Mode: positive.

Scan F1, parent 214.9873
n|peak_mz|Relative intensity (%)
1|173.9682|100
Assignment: Reads as inorganic or metal-containing ion. Observed at 105.3 min. Energy setting: 35.

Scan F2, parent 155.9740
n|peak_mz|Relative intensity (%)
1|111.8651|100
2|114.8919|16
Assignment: Reads as inorganic or metal-containing ion. Observed at 105.4 min. Energy setting: 35.

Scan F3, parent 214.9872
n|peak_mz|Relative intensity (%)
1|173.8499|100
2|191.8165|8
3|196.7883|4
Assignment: Reads as inorganic or metal-containing ion. Observed at 105.4 min. Energy setting: 35.

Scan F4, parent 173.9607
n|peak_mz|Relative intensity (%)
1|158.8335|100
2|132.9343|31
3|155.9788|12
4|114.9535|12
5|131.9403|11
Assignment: Reads as inorganic or metal-containing ion. The spectrum may be mixed. Observed at 105.4 min. Energy setting: 35.

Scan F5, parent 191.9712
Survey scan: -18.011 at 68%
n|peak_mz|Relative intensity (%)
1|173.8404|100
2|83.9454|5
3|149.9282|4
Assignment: Reads as inorganic or metal-containing ion. Observed at 105.4 min. Energy setting: 35.

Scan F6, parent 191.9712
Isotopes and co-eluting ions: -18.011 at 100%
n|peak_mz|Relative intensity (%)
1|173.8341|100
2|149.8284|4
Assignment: Reads as inorganic or metal-containing ion. Observed at 105.5 min. Energy setting: 35.

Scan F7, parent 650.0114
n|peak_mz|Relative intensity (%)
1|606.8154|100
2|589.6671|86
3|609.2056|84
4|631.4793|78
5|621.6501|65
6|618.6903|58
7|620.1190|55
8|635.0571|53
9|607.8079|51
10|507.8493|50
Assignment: Reads as inorganic or metal-containing ion. The spectrum may be mixed. Observed at 105.5 min. Energy setting: 35.

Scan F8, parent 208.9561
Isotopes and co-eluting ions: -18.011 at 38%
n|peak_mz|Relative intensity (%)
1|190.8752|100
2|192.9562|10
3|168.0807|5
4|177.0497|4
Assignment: Reads as inorganic or metal-containing ion. Observed at 105.5 min. Energy setting: 35.

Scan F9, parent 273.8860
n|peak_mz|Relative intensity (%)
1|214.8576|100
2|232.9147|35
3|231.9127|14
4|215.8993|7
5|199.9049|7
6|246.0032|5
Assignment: Reads as inorganic or metal-containing ion. Observed at 105.5 min. Energy setting: 35.

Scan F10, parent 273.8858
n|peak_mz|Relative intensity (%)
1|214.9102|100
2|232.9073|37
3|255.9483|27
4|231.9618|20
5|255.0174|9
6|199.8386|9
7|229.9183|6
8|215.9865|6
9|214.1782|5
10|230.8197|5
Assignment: Reads as inorganic or metal-containing ion. Observed at 105.6 min. Energy setting: 35.

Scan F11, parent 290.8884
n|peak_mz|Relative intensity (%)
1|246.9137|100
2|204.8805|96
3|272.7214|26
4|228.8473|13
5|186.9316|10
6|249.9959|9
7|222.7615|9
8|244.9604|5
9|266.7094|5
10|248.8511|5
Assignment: Reads as inorganic or metal-containing ion. The spectrum may be mixed. Observed at 105.8 min. Energy setting: 35.

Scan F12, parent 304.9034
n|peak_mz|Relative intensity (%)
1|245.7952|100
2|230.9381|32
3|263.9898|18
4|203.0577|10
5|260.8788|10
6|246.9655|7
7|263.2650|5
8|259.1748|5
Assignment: Reads as inorganic or metal-containing ion. Observed at 105.8 min. Energy setting: 35.

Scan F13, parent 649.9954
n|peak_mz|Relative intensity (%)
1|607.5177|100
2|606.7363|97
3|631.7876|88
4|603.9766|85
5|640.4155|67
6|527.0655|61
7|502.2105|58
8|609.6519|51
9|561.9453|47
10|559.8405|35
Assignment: Reads as inorganic or metal-containing ion. Observed at 105.9 min. Energy setting: 35.

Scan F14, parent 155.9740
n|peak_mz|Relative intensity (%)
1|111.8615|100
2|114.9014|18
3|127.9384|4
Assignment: Reads as inorganic or metal-containing ion. Observed at 105.9 min. Energy setting: 35.

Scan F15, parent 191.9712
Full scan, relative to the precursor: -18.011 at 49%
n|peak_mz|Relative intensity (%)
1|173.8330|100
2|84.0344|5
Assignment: Reads as inorganic or metal-containing ion. Observed at 106.0 min. Energy setting: 35.

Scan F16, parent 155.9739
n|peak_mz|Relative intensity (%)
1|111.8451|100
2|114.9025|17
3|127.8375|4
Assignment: Reads as inorganic or metal-containing ion. Observed at 106.0 min. Energy setting: 35.

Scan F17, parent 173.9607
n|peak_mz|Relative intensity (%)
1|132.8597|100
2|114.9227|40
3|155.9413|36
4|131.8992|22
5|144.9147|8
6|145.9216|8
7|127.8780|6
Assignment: Reads as inorganic or metal-containing ion. The spectrum may be mixed. Observed at 106.0 min. Energy setting: 35.

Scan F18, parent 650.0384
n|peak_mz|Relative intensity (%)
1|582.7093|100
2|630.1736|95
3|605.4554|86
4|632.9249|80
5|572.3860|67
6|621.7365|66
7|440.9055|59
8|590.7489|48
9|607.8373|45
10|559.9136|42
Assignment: Reads as inorganic or metal-containing ion. The spectrum may be mixed. Observed at 106.0 min. Energy setting: 35.

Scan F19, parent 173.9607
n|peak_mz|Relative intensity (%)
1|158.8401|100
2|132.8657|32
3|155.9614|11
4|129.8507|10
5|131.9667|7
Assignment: Reads as inorganic or metal-containing ion. The spectrum may be mixed. Observed at 106.1 min. Energy setting: 35.

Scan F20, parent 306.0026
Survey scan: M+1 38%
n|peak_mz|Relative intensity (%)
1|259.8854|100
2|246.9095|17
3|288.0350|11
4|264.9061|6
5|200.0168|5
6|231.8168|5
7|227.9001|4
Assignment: Reads as inorganic or metal-containing ion. Observed at 106.1 min. Energy setting: 35.

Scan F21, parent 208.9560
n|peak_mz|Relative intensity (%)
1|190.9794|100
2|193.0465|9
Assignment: Reads as inorganic or metal-containing ion. Observed at 106.1 min. Energy setting: 35.

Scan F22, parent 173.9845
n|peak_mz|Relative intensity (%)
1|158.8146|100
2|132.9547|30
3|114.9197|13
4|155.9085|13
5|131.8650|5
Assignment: Reads as inorganic or metal-containing ion. The spectrum may be mixed. Observed at 106.2 min. Energy setting: 35.

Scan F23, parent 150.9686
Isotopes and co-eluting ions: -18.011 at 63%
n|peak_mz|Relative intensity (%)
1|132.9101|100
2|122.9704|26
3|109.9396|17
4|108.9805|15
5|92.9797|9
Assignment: Reads as inorganic or metal-containing ion. Observed at 106.2 min. Energy setting: 35.

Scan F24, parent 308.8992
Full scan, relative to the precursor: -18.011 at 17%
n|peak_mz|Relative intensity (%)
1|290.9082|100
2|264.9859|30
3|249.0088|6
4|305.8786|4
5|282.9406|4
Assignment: Reads as inorganic or metal-containing ion. Observed at 106.4 min. Energy setting: 35.

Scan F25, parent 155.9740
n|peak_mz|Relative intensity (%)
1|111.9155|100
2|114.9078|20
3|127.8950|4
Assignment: Reads as inorganic or metal-containing ion. Observed at 106.5 min. Energy setting: 35.

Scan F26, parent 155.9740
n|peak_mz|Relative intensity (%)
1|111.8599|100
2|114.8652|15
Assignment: Reads as inorganic or metal-containing ion. The spectrum may be mixed. Observed at 106.5 min. Energy setting: 35.

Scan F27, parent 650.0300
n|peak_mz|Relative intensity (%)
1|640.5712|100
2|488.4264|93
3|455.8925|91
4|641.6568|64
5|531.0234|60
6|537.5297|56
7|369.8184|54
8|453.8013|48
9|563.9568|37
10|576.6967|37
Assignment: Reads as inorganic or metal-containing ion. Observed at 106.6 min. Energy setting: 35.

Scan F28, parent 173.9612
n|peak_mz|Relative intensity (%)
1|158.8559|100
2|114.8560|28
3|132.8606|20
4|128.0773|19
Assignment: Reads as inorganic or metal-containing ion. The spectrum may be mixed. Observed at 106.6 min. Energy setting: 35.

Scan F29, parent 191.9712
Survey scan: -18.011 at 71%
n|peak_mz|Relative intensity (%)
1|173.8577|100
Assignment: Reads as inorganic or metal-containing ion. Observed at 106.7 min. Energy setting: 35.

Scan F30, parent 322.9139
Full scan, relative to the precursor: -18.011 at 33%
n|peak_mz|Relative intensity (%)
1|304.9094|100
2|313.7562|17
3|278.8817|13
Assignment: Reads as inorganic or metal-containing ion. Observed at 106.9 min. Energy setting: 35.

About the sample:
Listed for the study as a whole: Petroselinum crispum, blank sample
Mass spectrometer: LTQ-FT (Thermo Fisher Scientific)
Run details: treatment: greenhouse grown, 34S labeled; cultivar: Paramount; tissue: shoot
Title: LC-MS analysis of parsley
Repository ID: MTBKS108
